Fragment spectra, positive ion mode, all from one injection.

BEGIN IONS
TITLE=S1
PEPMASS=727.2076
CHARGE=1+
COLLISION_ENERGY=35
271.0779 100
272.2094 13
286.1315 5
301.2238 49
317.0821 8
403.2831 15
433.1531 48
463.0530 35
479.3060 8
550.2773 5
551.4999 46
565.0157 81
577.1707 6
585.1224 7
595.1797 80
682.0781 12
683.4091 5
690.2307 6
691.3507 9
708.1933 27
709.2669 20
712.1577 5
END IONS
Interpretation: Best ion formula, uncertain: C32H39O19+. Retention 2677 s.

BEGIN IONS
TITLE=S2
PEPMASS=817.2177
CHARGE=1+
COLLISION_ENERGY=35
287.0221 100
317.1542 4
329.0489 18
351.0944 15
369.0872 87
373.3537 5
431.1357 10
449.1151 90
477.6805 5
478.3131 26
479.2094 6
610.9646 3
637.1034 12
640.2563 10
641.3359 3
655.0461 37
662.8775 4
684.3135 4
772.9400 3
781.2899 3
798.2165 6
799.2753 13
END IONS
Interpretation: Best ion formula, uncertain: C38H41O20+. Confidence 0.57. Retention 2692 s.
Assigned peaks: 637.1034 C27H25O18+; 449.1151 C14H25O16+; 431.1357 C22H23O9+; 369.0872 C9H21O15+; 329.0489 C13H13O10+; 317.1542 C22H21O2+
Structure candidates, most likely first: COc1cc(C=CC(=O)OCC2OC(OCC3OC(Oc4cc5c(O)cc(O)cc5[o+]c4-c4ccc(O)c(O)c4)C(O)C(O)C3O)C(O)C(O)C2O)cc(OC)c1O as [M]+ 0.05; COc1cc(C=CC(=O)OCC2OC(OC3C(Oc4c(-c5ccc(O)cc5)oc5cc(O)cc(O)c5c4=O)OC(CO)C(O)C3O)C(O)C(O)C2O)cc(OC)c1O as [M+H]+ 0.04; 7-O-(6-sinapoylglucosyl)isoorientin, COc1cc(C=CC(=O)OCC2OC(Oc3cc4oc(-c5ccc(O)c(O)c5)cc(=O)c4c(O)c3C3OC(CO)C(O)C(O)C3O)C(O)C(O)C2O)cc(OC)c1O as [M+H]+ 0.04; COc1cc(C=CC(=O)OCC2OC(Oc3ccc(-c4oc5cc(O)cc(O)c5c(=O)c4OC4OC(CO)C(O)C(O)C4O)cc3)C(O)C(O)C2O)cc(OC)c1O as [M+H]+ 0.03; COc1cc(C=CC(=O)OCC2OC(Oc3c(-c4ccc(O)c(O)c4)oc4cc(OC5OC(C)C(O)C(O)C5O)cc(O)c4c3=O)C(O)C(O)C2O)cc(OC)c1O as [M+H]+ (in silico) 0.03; none of these 0.81

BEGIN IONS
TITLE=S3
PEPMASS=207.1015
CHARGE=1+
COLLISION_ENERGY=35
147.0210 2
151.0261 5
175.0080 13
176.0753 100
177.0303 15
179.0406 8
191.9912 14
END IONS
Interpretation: Best ion formula, uncertain: C12H15O3+. This scan alone may not settle the call. Much of the strong signal is not assigned to this ion. Retention 2668 s.

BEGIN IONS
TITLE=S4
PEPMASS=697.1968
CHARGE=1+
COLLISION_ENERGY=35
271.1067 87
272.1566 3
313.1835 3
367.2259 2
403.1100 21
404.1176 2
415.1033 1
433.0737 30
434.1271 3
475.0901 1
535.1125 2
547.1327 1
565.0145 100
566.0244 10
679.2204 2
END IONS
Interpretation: Ion formula C31H37O18+; adduct and structure open. This scan alone may not settle the call. Much of the strong signal is not assigned to this ion. Retention 2630 s.

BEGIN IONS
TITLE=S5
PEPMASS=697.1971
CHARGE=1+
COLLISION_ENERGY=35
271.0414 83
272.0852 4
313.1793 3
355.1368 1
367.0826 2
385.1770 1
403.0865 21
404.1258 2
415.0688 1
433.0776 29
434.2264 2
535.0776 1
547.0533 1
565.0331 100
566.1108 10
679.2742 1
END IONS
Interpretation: Ion formula C31H37O18+; adduct and structure open. This scan alone may not settle the call. Retention 2629 s.

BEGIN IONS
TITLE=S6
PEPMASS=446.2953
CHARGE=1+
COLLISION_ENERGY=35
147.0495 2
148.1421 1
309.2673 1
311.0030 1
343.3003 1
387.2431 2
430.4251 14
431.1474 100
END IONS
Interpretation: Best ion formula, uncertain: C19H44NO10+. This ion alone may not settle the call. Much of the strong signal is not assigned to this ion. Retention 2638 s.

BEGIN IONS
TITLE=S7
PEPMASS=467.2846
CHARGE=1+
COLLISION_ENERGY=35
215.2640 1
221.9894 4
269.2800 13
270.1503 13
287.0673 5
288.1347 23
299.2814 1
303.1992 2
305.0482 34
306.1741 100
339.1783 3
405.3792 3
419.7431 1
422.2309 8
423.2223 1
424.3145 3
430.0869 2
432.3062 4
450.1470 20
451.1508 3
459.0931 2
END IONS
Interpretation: Ion formula C22H43O10+; adduct and structure open. This scan alone may not settle the call. Much of the strong signal is not assigned to this ion. Retention 2662 s.

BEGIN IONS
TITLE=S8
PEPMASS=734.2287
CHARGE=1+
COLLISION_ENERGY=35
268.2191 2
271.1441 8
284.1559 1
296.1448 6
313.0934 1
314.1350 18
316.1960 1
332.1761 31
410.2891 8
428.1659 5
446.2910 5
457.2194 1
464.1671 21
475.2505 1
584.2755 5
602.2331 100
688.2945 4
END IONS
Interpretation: Tentative formulas, best first: C26H46N3O17P2+ 0.70. Top candidate: [M+H]+ of C26H45N3O17P2. Assuming C26H46N3O17P2+: fragments: 464.1671 C19H31NO10P+, 410.2891 C23H40NO5+, 271.1441 C16H19N2O2+. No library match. Retention 2610 s.

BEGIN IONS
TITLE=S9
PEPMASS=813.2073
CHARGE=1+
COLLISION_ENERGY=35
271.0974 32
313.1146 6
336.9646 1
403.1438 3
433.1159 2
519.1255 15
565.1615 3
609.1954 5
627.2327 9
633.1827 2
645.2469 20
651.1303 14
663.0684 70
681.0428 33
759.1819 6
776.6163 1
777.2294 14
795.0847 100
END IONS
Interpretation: Ion formula C35H41O22+; adduct and structure open. This scan alone may not settle the call. Much of the strong signal is not assigned to this ion. Retention 2667 s.

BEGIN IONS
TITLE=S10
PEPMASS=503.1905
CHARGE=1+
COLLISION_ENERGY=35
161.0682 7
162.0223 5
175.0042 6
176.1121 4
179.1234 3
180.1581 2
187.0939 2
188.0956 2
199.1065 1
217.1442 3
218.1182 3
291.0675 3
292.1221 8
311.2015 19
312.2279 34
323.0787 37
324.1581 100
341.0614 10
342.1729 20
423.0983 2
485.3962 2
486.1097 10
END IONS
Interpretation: Best ion formula, uncertain: C26H31O10+. This scan alone may not settle the call. Confidence 0.69. Retention 2601 s.
Assigned peaks: 324.1581 C17H24O6+•; 311.2015 C21H27O2+

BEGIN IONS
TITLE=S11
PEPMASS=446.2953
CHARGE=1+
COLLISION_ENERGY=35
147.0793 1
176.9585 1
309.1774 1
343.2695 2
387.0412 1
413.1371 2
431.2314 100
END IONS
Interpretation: Best ion formula, uncertain: C19H44NO10+. This ion alone may not settle the call. Much of the strong signal is not assigned to this ion. Retention 2636 s.

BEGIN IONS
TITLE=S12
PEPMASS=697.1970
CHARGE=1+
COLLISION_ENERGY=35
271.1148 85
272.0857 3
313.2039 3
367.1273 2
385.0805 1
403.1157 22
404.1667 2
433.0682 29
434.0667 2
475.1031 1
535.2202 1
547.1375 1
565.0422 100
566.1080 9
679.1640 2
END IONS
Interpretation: Ion formula C31H37O18+; adduct and structure open. This scan alone may not settle the call. Much of the strong signal is not assigned to this ion. Retention 2633 s.

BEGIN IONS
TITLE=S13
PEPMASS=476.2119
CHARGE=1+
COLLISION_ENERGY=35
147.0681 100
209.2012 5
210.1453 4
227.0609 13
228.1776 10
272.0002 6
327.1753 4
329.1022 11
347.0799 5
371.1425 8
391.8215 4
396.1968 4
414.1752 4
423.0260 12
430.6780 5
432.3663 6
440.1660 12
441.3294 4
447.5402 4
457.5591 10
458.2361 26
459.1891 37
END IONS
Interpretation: Best ion formula, uncertain: C21H34NO11+. Confidence 0.55. Retention 2704 s.
Assigned peaks: 440.1660 C21H28O10+•; 329.1022 C18H17O6+; 147.0681 C9H9NO+•

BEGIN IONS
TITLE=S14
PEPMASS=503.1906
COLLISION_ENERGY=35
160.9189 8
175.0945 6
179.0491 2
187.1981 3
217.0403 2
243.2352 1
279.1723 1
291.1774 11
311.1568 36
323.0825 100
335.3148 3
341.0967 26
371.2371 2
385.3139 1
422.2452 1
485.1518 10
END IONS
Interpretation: Best ion formula, uncertain: C26H31O10+. This scan alone may not settle the call. Much of the strong signal is not assigned to this ion. Retention 2597 s.

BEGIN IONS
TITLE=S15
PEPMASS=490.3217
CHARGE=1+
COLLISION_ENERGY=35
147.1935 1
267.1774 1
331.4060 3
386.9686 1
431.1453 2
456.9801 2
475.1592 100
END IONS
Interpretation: Best ion formula, uncertain: C21H48NO11+. This ion alone may not settle the call. Much of the strong signal is not assigned to this ion. Retention 2690 s.

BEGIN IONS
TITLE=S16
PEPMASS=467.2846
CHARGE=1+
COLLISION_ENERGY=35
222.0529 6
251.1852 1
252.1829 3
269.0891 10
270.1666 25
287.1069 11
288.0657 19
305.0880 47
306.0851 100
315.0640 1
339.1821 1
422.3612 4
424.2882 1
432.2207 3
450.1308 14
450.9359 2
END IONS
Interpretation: Ion formula C22H43O10+; adduct and structure open. This scan alone may not settle the call. Much of the strong signal is not assigned to this ion. Retention 2658 s.

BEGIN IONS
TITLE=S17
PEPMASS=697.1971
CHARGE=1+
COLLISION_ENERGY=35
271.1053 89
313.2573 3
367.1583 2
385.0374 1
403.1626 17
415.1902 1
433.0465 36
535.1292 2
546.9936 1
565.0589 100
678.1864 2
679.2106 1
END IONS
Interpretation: Ion formula C31H37O18+; adduct and structure open. This scan alone may not settle the call. Much of the strong signal is not assigned to this ion. Retention 2625 s.

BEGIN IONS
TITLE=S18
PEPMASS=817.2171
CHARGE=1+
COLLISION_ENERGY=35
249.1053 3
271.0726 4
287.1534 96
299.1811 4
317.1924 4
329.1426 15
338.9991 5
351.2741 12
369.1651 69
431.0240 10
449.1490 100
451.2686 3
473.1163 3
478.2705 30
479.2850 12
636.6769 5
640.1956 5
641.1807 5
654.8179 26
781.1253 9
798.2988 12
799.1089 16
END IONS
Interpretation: Best ion formula, uncertain: C38H41O20+. Retention 2694 s.

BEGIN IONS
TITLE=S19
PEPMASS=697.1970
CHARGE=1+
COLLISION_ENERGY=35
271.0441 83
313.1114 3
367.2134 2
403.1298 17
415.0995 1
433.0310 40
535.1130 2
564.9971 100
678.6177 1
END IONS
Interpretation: Ion formula C31H37O18+; adduct and structure open. This scan alone may not settle the call. Much of the strong signal is not assigned to this ion. Retention 2627 s.

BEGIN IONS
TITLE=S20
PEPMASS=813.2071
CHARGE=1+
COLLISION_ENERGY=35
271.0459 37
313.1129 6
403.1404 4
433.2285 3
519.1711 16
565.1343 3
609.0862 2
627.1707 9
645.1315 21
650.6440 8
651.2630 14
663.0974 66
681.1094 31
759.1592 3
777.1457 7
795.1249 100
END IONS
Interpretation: Ion formula C35H41O22+; adduct and structure open. This scan alone may not settle the call. Retention 2665 s.

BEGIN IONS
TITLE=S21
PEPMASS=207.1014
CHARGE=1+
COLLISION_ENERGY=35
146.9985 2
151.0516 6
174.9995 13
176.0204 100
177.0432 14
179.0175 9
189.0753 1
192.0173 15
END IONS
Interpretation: Best ion formula, uncertain: C12H15O3+. This scan alone may not settle the call. Much of the strong signal is not assigned to this ion. Retention 2671 s.

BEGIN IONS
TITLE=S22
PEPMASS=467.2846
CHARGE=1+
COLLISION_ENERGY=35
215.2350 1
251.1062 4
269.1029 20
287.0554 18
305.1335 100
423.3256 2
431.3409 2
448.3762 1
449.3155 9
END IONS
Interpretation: Ion formula C22H43O10+; adduct and structure open. This scan alone may not settle the call. Much of the strong signal is not assigned to this ion. Retention 2653 s.

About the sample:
Listed for the study as a whole: Petroselinum crispum, blank sample
MS platform: LTQ-FT (Thermo Fisher Scientific)
Run details: tissue: shoot; organism: Petroselinum crispum; cultivar: Paramount; treatment: greenhouse grown, 34S labeled
Data set: LC-MS analysis of parsley
Accession: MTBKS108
